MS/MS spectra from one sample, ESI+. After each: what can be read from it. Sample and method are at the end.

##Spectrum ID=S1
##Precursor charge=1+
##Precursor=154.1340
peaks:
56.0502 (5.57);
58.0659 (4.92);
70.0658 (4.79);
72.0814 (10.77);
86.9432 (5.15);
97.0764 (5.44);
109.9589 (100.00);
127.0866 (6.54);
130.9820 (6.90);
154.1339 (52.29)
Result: Tentative composition C8H16N3+. Much of the strong signal is not assigned to this ion. It comes off at 14 s.

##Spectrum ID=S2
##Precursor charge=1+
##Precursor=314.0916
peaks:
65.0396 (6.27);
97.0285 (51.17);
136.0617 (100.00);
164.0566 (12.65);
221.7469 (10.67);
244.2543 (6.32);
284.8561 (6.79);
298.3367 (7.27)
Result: Likely 5'-Deoxy-5'-(methylsulfinyl)adenosine, C[S+]([O-])CC1OC(n2cnc3c(N)ncnc32)C(O)C1O (C11H15N5O4S, [M+H]+). Likely class: 5'-deoxyribonucleosides. It comes off at 20 s.
Chance of each structure for C11H15N5O4S [M+H]+: 5'-Deoxy-5'-(methylsulfinyl)adenosine, C[S+]([O-])CC1OC(n2cnc3c(N)ncnc32)C(O)C1O, p=0.70; something else, p=0.30
Fragment ions: 164.0566 C6H6N5O+ (C5H10O3S lost); 97.0285 C5H5O2+; 65.0396 C5H5+

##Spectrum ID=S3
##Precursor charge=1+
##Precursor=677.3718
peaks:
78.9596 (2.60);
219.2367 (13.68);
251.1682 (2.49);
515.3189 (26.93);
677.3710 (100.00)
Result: Tentative composition C31H58NaO14+. It comes off at 317 s.
Fragment ions: 677.3710 C31H58NaO14+ (precursor); 515.3189 C25H48NaO9+ (C6H10O5 lost)

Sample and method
Organism or sample type: Synechococcus elongatus
Acquired on: Q Exactive HF
Sample: extract: ethyl acetate, resuspended in 50% methanol; treatment: no protein control; material: cell extract; genotype: cutA knockout
Study: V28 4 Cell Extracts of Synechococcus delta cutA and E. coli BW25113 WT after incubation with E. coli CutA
